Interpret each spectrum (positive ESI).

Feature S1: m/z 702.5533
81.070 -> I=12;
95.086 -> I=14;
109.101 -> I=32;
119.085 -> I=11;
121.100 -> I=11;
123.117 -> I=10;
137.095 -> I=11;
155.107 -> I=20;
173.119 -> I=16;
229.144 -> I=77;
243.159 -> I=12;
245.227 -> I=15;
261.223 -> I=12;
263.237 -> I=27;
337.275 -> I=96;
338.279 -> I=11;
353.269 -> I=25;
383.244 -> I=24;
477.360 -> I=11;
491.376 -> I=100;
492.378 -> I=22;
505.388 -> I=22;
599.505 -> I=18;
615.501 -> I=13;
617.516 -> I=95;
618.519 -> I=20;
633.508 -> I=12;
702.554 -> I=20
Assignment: Ion formula probably C39H76NO9+. (p = 0.67). Elutes at 14.7 min.
Fragment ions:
- 81.070 C6H9+
- 95.086 C7H11+
- 109.101 C8H13+
- 119.085 C9H11+
- 155.107 C9H15O2+
- 229.144 C12H21O4+
- 243.159 C13H23O4+
- 245.227 C18H29+
- 261.223 C18H29O+
- 263.237 C18H31O+
- 337.275 C21H37O3+
- 353.269 C21H37O4+
- 383.244 C21H35O6+
- 702.554 C39H76NO9+ (precursor)

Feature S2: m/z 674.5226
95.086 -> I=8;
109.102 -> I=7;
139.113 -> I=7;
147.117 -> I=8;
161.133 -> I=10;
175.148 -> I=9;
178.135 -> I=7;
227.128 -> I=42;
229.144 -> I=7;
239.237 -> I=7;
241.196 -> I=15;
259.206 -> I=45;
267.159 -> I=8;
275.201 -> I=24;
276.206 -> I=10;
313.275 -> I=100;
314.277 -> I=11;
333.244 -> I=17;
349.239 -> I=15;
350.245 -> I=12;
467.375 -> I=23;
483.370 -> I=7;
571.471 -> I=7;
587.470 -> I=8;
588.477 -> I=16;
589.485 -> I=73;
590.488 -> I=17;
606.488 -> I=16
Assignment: By mass alone: 139.113 C9H15O+, 109.102 C8H13+, 95.086 C7H11+. No confident formula. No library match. Elutes at 14.7 min.

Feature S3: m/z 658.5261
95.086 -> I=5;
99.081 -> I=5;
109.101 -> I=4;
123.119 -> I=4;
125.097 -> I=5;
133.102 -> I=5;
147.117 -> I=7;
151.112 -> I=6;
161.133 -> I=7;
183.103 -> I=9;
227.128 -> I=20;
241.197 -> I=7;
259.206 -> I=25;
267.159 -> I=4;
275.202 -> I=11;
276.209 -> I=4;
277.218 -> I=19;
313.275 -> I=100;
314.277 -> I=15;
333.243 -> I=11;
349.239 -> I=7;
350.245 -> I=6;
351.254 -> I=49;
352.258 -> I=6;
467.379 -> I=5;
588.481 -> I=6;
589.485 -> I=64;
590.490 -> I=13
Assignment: Formula candidates: C37H72NO8+, score 0.65. Assuming C37H72NO8+: fragments: 351.254 C21H35O4+, 349.239 C21H33O4+, 333.243 C21H33O3+, 313.275 C19H37O3+, 277.218 C18H29O2+, 275.202 C18H27O2+, 267.159 C15H23O4+, 259.206 C18H27O+, 241.197 C18H25+, 227.128 C12H19O4+, 183.103 C10H15O3+, 151.112 C10H15O+, 125.097 C8H13O+, 109.101 C8H13+, 99.081 C6H11O+, 95.086 C7H11+. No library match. Elutes at 14.7 min.

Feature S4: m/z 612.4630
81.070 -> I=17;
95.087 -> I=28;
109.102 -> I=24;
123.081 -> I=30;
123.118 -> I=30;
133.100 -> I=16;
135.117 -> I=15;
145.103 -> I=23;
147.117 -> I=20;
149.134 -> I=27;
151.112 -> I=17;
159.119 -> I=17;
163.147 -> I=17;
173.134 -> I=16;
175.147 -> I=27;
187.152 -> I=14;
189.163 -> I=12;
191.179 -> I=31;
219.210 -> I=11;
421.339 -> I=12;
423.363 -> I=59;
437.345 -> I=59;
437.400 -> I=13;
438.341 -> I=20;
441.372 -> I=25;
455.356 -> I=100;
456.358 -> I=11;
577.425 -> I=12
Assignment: Ion formula probably C38H62NO5+. (p = 0.57). Elutes at 14.8 min.
Fragment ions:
- 81.070 C6H9+
- 95.087 C7H11+
- 109.102 C8H13+
- 123.081 C8H11O+
- 151.112 C10H15O+
- 173.134 C13H17+
- 191.179 C14H23+
- 423.363 C30H47O+ (C8H15NO4 lost)
- 437.345 C30H45O2+ (C8H17NO3 lost)
- 437.400 C28H53O3+ (C10H9NO2 lost)
- 438.341 C29H44NO2+ (C9H18O3 lost)
- 441.372 C30H49O2+ (C8H13NO3 lost)
- 455.356 C30H47O3+ (C8H15NO2 lost)
- 577.425 C38H57O4+ (H2O + NH3 lost)

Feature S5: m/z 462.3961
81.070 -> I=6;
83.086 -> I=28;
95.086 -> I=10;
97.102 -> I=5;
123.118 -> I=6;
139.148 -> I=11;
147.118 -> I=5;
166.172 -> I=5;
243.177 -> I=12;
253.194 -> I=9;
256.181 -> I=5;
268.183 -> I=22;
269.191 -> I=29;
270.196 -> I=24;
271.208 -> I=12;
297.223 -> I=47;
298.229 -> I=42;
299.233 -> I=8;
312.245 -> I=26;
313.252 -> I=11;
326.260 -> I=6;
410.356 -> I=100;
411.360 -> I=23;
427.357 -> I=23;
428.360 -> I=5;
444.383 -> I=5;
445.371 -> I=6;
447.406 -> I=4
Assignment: Ion formula probably C29H52NO3+. A better scan would help confirm this. Much of the strong signal is not assigned to this ion. Elutes at 14.8 min.

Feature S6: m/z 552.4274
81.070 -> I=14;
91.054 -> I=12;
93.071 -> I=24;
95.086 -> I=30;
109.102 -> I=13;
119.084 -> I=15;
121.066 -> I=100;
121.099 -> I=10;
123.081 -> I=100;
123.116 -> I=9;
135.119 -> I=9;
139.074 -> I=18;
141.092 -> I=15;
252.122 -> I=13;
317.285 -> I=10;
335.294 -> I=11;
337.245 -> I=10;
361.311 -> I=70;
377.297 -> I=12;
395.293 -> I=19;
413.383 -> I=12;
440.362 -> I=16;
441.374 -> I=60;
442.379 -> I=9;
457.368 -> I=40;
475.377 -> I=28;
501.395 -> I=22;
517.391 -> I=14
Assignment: Ion formula probably C32H58NO6+. (p = 0.57). Elutes at 14.8 min.
Fragment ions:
- 81.070 C6H9+
- 91.054 C7H7+
- 93.071 C7H9+
- 95.086 C7H11+
- 109.102 C8H13+
- 121.066 C8H9O+
- 123.081 C8H11O+
- 141.092 C8H13O2+
- 317.285 C22H37O+
- 335.294 C22H39O2+
- 361.311 C24H41O2+ (C8H17NO4 lost)
- 441.374 C30H49O2+ (C2H9NO4 lost)
- 457.368 C30H49O3+ (C2H9NO3 lost)
- 475.377 C30H51O4+ (C2H7NO2 lost)
- 517.391 C32H53O5+ (H2O + NH3 lost)

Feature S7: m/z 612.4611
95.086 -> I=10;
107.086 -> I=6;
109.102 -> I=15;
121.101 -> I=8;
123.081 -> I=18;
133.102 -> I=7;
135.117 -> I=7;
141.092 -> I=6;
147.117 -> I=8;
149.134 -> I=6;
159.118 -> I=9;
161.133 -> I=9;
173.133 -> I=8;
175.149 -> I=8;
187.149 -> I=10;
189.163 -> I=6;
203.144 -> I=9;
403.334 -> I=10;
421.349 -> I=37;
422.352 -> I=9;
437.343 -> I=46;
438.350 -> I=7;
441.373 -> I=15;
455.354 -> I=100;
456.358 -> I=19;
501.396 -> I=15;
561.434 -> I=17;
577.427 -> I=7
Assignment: Likely formula C38H58O5 ([M+NH4]+, ion C38H62NO5+). (p = 0.84). Elutes at 14.8 min.
Fragment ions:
- 95.086 C7H11+
- 107.086 C8H11+
- 109.102 C8H13+
- 123.081 C8H11O+
- 141.092 C8H13O2+
- 173.133 C13H17+
- 187.149 C14H19+
- 203.144 C14H19O+
- 421.349 C30H45O+ (C8H17NO4 lost)
- 437.343 C30H45O2+ (C8H17NO3 lost)
- 441.373 C30H49O2+ (C8H13NO3 lost)
- 455.354 C30H47O3+ (C8H15NO2 lost)
- 501.396 C32H53O4+ (C6H9NO lost)
- 577.427 C38H57O4+ (H2O + NH3 lost)

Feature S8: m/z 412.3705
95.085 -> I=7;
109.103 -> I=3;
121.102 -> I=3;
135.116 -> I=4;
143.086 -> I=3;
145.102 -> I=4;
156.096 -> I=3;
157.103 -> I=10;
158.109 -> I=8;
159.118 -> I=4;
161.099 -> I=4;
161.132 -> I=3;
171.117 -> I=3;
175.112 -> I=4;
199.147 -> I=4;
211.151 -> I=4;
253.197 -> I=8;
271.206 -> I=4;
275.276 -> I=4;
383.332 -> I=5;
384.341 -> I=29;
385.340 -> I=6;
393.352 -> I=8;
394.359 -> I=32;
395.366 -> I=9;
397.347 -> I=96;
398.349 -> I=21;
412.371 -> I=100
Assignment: Neutral losses: H2O to 394.359, C2H4 to 384.341. By mass alone: 157.103 C12H13+. No confident formula. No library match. Elutes at 14.9 min.

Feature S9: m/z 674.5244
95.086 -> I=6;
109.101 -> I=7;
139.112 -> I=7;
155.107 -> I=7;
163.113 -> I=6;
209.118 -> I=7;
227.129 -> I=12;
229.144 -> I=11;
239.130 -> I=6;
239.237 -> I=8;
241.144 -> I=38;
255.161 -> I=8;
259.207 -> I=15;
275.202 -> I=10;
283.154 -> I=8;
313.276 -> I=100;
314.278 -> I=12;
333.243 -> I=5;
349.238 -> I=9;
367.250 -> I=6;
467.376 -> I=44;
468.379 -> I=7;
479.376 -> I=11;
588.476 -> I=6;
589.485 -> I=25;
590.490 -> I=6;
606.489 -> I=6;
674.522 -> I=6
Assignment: By mass alone: 163.113 C11H15O+, 109.101 C8H13+, 95.086 C7H11+. No confident formula. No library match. Elutes at 14.9 min.

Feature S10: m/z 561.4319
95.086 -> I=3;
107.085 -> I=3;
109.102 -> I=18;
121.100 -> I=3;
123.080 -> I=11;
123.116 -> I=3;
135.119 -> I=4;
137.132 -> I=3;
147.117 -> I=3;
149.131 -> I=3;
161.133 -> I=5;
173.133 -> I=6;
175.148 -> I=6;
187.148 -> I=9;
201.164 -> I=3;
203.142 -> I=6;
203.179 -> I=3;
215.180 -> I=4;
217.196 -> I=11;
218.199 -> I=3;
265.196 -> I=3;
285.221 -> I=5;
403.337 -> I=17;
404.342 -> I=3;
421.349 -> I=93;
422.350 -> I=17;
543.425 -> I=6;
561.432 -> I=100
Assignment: By mass alone: 173.133 C13H17+, 109.102 C8H13+. No confident formula. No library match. Elutes at 14.9 min.

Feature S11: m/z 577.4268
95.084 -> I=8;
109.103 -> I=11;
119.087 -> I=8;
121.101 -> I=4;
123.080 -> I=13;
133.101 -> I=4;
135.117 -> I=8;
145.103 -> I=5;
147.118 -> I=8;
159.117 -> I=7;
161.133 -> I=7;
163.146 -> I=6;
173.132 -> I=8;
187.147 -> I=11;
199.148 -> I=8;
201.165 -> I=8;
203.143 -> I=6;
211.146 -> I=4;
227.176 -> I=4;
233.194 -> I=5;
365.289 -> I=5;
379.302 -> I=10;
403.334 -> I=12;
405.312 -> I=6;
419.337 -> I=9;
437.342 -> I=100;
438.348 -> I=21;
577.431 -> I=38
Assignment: Ion formula probably C38H57O4+. (p = 0.86). Elutes at 14.9 min.
Fragment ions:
- 109.103 C8H13+
- 123.080 C8H11O+
- 173.132 C13H17+
- 199.148 C15H19+
- 201.165 C15H21+
- 203.143 C14H19O+
- 379.302 C27H39O+ (C11H18O3 lost)
- 437.342 C30H45O2+ (C8H12O2 lost)
- 577.431 C38H57O4+ (precursor)

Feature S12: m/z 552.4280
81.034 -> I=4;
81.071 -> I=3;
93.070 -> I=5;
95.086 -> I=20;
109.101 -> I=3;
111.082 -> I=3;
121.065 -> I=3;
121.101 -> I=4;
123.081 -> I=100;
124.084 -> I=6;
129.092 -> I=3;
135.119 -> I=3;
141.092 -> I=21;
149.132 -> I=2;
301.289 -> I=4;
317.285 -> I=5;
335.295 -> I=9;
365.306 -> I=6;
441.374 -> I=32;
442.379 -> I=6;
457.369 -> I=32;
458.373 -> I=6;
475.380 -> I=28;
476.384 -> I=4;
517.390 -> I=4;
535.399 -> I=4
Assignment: Likely formula C32H54O6 ([M+NH4]+, ion C32H58NO6+). (p = 0.84). Elutes at 14.9 min.
Fragment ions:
- 93.070 C7H9+
- 95.086 C7H11+
- 123.081 C8H11O+
- 141.092 C8H13O2+
- 317.285 C22H37O+
- 335.295 C22H39O2+
- 365.306 C23H41O3+ (C9H17NO3 lost)
- 441.374 C30H49O2+ (C2H9NO4 lost)
- 457.369 C30H49O3+ (C2H9NO3 lost)
- 475.380 C30H51O4+ (C2H7NO2 lost)
- 517.390 C32H53O5+ (H2O + NH3 lost)

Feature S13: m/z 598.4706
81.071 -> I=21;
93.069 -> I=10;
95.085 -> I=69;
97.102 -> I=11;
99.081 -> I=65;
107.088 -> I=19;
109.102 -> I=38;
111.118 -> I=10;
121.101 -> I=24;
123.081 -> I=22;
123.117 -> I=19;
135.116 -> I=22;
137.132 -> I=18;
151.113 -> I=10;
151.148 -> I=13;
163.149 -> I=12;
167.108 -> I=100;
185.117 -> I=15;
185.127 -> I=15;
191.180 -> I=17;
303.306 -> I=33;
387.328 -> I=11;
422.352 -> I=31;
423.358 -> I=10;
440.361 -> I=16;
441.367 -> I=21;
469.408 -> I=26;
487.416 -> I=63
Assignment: By mass alone: 151.148 C11H19+, 151.113 C10H15O+, 123.081 C8H11O+, 111.118 C8H15+, 109.102 C8H13+, 97.102 C7H13+, 95.085 C7H11+, 81.071 C6H9+. No confident formula. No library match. Elutes at 15.0 min.

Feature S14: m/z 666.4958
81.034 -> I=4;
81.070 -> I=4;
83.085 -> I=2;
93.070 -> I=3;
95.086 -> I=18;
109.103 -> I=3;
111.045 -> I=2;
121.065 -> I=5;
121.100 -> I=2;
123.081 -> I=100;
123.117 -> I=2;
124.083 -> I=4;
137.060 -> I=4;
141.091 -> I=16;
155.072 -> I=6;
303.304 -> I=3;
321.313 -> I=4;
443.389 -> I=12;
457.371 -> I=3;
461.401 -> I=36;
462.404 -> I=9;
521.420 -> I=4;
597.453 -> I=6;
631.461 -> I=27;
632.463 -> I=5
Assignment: Neutral losses: H2O + NH3 to 631.461. By mass alone: 95.086 C7H11+. No confident formula. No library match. Elutes at 15.0 min.

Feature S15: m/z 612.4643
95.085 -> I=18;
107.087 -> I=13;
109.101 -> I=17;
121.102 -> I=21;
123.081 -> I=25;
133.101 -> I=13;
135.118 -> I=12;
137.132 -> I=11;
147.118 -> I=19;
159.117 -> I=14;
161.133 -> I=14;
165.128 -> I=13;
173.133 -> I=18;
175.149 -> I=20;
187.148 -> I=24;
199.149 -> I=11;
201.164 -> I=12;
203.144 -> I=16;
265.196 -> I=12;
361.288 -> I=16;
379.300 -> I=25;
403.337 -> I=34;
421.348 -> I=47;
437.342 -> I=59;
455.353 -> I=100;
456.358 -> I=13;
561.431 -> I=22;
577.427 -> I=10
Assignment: Likely formula C38H58O5 ([M+NH4]+, ion C38H62NO5+). (p = 0.85). Elutes at 15.1 min.
Fragment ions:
- 95.085 C7H11+
- 107.087 C8H11+
- 109.101 C8H13+
- 123.081 C8H11O+
- 137.132 C10H17+
- 165.128 C11H17O+
- 173.133 C13H17+
- 187.148 C14H19+
- 199.149 C15H19+
- 201.164 C15H21+
- 203.144 C14H19O+
- 265.196 C20H25+
- 361.288 C27H37+
- 379.300 C27H39O+
- 403.337 C30H43+
- 421.348 C30H45O+ (C8H17NO4 lost)
- 437.342 C30H45O2+ (C8H17NO3 lost)
- 455.353 C30H47O3+ (C8H15NO2 lost)
- 577.427 C38H57O4+ (H2O + NH3 lost)

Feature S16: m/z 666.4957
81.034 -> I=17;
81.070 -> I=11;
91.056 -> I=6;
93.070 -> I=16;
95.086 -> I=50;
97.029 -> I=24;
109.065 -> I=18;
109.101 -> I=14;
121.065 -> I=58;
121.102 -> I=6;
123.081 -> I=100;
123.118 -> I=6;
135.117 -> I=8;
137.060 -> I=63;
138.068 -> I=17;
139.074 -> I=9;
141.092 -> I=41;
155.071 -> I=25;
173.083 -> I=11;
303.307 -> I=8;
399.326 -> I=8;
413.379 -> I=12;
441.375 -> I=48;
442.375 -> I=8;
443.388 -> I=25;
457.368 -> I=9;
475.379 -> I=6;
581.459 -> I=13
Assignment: Formula candidates: C38H68NO8+, score 0.61. The first would be C38H67NO8 as [M+H]+. Assuming C38H68NO8+: fragment formulas: 475.379 C30H51O4+, 457.368 C30H49O3+, 443.388 C30H51O2+, 441.375 C30H49O2+, 413.379 C29H49O+, 399.326 C27H43O2+, 303.307 C22H39+, 173.083 C8H13O4+, 155.071 C8H11O3+, 141.092 C8H13O2+, 137.060 C8H9O2+, 123.081 C8H11O+, 121.065 C8H9O+, 109.101 C8H13+, 109.065 C7H9O+, 97.029 C5H5O2+, 95.086 C7H11+, 93.070 C7H9+, 91.056 C7H7+, 81.070 C6H9+, 81.034 C5H5O+. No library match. Elutes at 15.1 min.

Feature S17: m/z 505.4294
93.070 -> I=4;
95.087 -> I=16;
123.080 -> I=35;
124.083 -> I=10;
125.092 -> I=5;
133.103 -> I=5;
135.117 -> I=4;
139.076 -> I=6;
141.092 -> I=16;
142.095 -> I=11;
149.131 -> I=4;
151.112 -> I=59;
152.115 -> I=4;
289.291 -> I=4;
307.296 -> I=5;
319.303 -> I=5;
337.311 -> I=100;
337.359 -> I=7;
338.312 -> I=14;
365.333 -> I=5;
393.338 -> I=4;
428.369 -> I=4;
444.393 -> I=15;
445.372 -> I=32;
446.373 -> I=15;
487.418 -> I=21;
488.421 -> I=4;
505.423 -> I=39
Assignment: Neutral losses: H2O to 487.418. Formula candidates: C32H57O4+, score 0.79. Assuming C32H57O4+: fragment formulas: 487.418 C32H55O3+, 445.372 C29H49O3+, 337.311 C22H41O2+, 151.112 C10H15O+, 141.092 C8H13O2+, 139.076 C8H11O2+, 123.080 C8H11O+, 95.087 C7H11+. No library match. Elutes at 15.1 min.

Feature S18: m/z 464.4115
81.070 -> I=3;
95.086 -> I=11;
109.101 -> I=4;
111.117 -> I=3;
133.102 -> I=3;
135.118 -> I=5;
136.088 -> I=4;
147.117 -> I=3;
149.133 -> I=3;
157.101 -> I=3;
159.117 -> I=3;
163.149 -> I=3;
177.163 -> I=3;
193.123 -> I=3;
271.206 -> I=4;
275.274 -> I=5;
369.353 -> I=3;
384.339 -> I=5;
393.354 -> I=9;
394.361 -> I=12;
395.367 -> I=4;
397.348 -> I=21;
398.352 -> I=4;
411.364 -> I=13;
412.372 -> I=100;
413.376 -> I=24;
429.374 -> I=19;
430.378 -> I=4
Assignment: Likely formula C29H50O3 ([M+NH4]+, ion C29H54NO3+). Class: Steroids and steroid derivatives. (p = 0.86). Elutes at 15.2 min.
Fragment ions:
- 95.086 C7H11+
- 275.274 C20H35+ (C9H19NO3 lost)
- 393.354 C29H45+ (H9NO3 lost)
- 394.361 C29H46+•
- 397.348 C28H45O+ (CH9NO2 lost)
- 411.364 C29H47O+ (2 H2O + NH3 lost)
- 412.372 C29H48O+•
- 429.374 C29H49O2+ (H2O + NH3 lost)

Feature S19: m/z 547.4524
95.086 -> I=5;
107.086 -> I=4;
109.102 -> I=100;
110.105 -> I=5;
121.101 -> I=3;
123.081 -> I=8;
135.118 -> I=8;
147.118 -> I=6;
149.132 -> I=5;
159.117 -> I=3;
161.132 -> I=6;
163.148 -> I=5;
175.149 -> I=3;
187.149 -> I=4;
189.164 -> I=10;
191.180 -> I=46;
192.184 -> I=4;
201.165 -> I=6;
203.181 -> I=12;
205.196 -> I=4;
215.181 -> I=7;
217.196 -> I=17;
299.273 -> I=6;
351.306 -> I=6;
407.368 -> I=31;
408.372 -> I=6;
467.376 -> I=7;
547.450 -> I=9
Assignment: Formula candidates: C38H59O2+, score 0.75. Assuming C38H59O2+: main product ions: 407.368 C30H47+, 351.306 C26H39+, 299.273 C22H35+, 217.196 C16H25+, 215.181 C16H23+, 203.181 C15H23+, 201.165 C15H21+, 191.180 C14H23+, 189.164 C14H21+, 187.149 C14H19+, 123.081 C8H11O+, 109.102 C8H13+, 107.086 C8H11+, 95.086 C7H11+. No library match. Elutes at 15.2 min.

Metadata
Source given for the study: eudicotyledons
Mass spectrometer: Maxis II q-TOF
Preparation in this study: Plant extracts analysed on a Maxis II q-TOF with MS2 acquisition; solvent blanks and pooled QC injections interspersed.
Study design: Untargeted LC-MS/MS profiling of various Euphorbia species and plant parts (stems, trunks, pools) with QC and solvent blank runs. The design compares species, with no intervention.
Study: Various plant parts
